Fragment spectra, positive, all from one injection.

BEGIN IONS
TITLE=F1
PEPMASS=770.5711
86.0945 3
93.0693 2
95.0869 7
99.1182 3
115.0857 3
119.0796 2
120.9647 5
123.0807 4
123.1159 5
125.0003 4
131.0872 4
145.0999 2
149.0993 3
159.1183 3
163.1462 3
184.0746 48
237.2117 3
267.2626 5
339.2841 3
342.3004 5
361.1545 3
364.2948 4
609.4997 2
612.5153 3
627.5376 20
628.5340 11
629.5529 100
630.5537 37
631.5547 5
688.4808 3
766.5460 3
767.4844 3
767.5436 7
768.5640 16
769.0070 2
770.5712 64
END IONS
The ion is C43H81NO8P+. RT = 732 s

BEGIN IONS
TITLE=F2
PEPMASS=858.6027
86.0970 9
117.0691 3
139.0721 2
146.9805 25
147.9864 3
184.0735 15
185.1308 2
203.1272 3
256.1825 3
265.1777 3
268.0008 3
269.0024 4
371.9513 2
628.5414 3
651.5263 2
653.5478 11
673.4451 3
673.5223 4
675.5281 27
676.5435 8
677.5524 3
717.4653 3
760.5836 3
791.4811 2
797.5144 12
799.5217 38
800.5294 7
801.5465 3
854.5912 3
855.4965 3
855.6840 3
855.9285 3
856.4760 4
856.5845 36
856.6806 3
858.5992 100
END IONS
Tentatively the lipid PC 40:5 (C48H86NO8P, [M+Na]+). This scan alone may not settle the call. RT = 734 s.
Assigned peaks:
  86.0970: C5H12N+
  117.0691: C9H9+
  139.0721: C6H12NaO2+
  146.9805: C2H5NaO4P+
  185.1308: C14H17+
  203.1272: C10H19O4+
  799.5217: C45H77NaO8P+ (loss of C3H9N)
  800.5294: C45H78NaO8P+•
  858.5992: C48H86NNaO8P+ (precursor)

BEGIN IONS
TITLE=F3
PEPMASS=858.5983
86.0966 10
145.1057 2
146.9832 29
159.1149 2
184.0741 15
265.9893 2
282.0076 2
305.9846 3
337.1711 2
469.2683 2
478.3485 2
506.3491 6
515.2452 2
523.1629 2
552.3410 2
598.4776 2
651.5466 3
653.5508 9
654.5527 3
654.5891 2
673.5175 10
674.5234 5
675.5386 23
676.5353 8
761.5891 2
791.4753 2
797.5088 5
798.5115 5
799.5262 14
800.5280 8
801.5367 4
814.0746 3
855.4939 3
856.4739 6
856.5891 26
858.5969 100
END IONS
Probably PC 40:5, C48H86NO8P, as [M+Na]+. RT = 736 s.
Assigned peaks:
  86.0966: C5H12N+
  146.9832: C4H4O4P+
  184.0741: C12H10NO+
  676.5353: C39H76NNaO4P+
  799.5262: C45H77NaO8P+ (loss of C3H9N)
  800.5280: C45H78NaO8P+•
  801.5367: C45H79NaO8P+ (loss of C3H7N)
  858.5969: C48H86NNaO8P+ (precursor)

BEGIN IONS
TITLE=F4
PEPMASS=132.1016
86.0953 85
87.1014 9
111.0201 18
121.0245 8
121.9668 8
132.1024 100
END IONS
[M+H]+ of C6H13NO2; a weak lead is Leucine, CC(C)CC(N)C(=O)O or something close to it. Likely class: Carboxylic acids and derivatives. This scan alone may not settle the call. RT = 743 s.
Candidates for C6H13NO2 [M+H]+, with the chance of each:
  67% Leucine, CC(C)CC(N)C(=O)O
  4% Isoleucine, CCC(C)C(N)C(=O)O
  29% something else
Assigned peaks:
  86.0953: C5H12N+ (loss of CH2O2)
  132.1024: C6H14NO2+ (precursor)

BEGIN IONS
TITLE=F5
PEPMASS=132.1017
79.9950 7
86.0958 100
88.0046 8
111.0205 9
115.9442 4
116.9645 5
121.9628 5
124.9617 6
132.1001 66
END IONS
Likely formula C6H13NO2 ([M+H]+, ion C6H14NO2+). Likely class: Carboxylic acids and derivatives. This scan alone may not settle the call. RT = 744 s.
Candidates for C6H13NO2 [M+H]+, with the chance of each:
  26% Leucine, CC(C)CC(N)C(=O)O
  5% Isoleucine, CCC(C)C(N)C(=O)O
  69% something else
Assigned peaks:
  86.0958: C5H12N+ (loss of CH2O2)
  132.1001: C6H14NO2+ (precursor)

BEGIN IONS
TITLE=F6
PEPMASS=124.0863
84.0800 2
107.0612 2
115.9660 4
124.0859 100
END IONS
The ion is C6H10N3+. This scan alone may not settle the call. RT = 751 s

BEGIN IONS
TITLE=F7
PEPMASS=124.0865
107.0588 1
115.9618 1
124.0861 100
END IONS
The ion is C6H10N3+. This scan alone may not settle the call. RT = 753 s

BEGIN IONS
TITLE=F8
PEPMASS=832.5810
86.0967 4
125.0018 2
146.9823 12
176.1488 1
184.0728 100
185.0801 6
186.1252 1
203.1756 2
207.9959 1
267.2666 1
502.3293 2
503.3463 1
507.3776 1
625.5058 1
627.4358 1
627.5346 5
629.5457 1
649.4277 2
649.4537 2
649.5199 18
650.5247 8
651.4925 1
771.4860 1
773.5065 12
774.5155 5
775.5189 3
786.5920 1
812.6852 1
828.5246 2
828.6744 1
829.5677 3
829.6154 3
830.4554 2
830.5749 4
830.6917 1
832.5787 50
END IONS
Tentative composition C46H84NNaO8P+. Likely class: Glycerophospholipids. RT = 754 s.
Assigned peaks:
  146.9823: C2H5NaO4P+
  185.0801: C9H13O4+
  627.5346: C41H71O4+
  649.5199: C43H69O4+
  773.5065: C43H75NaO8P+ (loss of C3H9N)
  832.5787: C46H84NNaO8P+ (precursor)

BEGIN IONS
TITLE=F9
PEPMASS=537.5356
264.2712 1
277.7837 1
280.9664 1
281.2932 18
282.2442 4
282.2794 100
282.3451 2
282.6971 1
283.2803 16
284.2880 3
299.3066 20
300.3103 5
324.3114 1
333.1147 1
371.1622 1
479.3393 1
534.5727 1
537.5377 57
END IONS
[M+H]+ of C34H68N2O2; a weak lead is N-[2-(hexadecanoylamino)ethyl]hexadecanamide, CCCCCCCCCCCCCCCC(=O)NCCNC(=O)CCCCCCCCCCCCCCC or something close to it. Likely class: Fatty Acyls. RT = 755 s.
Candidates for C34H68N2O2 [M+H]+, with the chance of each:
  68% N-[2-(hexadecanoylamino)ethyl]hexadecanamide, CCCCCCCCCCCCCCCC(=O)NCCNC(=O)CCCCCCCCCCCCCCC
  32% something else
Assigned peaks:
  281.2932: C18H37N2+
  282.2794: C18H36NO+
  299.3066: C18H39N2O+
  537.5377: C34H69N2O2+ (precursor)

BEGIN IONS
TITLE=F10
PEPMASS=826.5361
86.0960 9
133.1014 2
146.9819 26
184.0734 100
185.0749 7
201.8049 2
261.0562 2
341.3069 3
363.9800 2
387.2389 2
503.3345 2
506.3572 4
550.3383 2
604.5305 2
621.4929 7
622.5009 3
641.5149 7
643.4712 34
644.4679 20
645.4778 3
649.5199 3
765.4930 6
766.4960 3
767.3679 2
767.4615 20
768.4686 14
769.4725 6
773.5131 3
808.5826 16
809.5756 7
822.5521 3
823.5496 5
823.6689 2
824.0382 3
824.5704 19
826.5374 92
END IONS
Tentative composition C48H77NO8P+. This scan alone may not settle the call. RT = 758 s.
Assigned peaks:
  86.0960: C5H12N+
  184.0734: C5H15NO4P+
  506.3572: C26H53NO6P+
  644.4679: C42H62NO4+
  767.4615: C45H68O8P+ (loss of C3H9N)
  768.4686: C45H69O8P+•
  826.5374: C48H77NO8P+ (precursor)

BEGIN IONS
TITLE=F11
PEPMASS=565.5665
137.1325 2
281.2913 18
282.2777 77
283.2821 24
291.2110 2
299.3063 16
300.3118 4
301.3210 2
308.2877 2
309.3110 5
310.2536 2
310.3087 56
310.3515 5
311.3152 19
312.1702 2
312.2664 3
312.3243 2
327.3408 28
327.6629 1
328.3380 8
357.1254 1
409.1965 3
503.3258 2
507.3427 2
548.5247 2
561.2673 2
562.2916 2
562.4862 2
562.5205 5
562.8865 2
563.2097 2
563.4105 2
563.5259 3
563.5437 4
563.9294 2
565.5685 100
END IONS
[M+H]+ of C36H72N2O2; probably N-[2-(hexadecanoylamino)ethyl]octadecanamide, CCCCCCCCCCCCCCCCCC(=O)NCCNC(=O)CCCCCCCCCCCCCCC or a near isomer. Likely class: Fatty Acyls. This scan alone may not settle the call. RT = 760 s.
Candidates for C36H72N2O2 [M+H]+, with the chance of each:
  74% N-[2-(hexadecanoylamino)ethyl]octadecanamide, CCCCCCCCCCCCCCCCCC(=O)NCCNC(=O)CCCCCCCCCCCCCCC
  26% something else
Assigned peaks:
  282.2777: C18H36NO+
  299.3063: C18H39N2O+
  310.3087: C20H40NO+
  565.5685: C36H73N2O2+ (precursor)

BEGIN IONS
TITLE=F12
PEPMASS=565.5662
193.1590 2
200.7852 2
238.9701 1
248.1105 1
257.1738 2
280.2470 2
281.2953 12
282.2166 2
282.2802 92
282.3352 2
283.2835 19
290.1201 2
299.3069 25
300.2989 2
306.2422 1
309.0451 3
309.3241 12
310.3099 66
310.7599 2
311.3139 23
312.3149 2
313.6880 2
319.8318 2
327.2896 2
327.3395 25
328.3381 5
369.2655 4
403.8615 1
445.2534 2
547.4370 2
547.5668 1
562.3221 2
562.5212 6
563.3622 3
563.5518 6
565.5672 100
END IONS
The ion is C36H73N2O2+. This scan alone may not settle the call. RT = 761 s

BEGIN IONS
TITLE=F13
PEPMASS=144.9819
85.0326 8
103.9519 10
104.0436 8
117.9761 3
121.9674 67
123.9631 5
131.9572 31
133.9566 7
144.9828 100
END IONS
Reads as inorganic or metal-containing ion. This scan alone may not settle the call. RT = 766 s

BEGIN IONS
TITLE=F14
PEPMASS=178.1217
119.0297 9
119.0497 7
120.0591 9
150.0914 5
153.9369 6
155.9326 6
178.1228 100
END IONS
Tentative composition C11H16NO+. This scan alone may not settle the call. RT = 768 s

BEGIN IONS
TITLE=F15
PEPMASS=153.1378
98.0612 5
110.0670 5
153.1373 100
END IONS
Tentative composition C9H17N2+. This scan alone may not settle the call. RT = 774 s

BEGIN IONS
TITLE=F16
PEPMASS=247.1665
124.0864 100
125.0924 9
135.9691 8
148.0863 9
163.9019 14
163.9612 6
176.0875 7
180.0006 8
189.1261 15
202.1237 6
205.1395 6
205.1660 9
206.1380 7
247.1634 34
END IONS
Tentative composition C12H19N6+. This scan alone may not settle the call. RT = 775 s.
Assigned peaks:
  124.0864: C6H10N3+
  148.0863: C8H10N3+ (loss of C4H9N3)
  189.1261: C11H15N3+•
  206.1380: C10H16N5+ (loss of C2H3N)
  247.1634: C12H19N6+ (precursor)

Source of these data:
Organism: Mus musculus
Instrument: maXis
Health: autism spectrum disorder model
Dataset: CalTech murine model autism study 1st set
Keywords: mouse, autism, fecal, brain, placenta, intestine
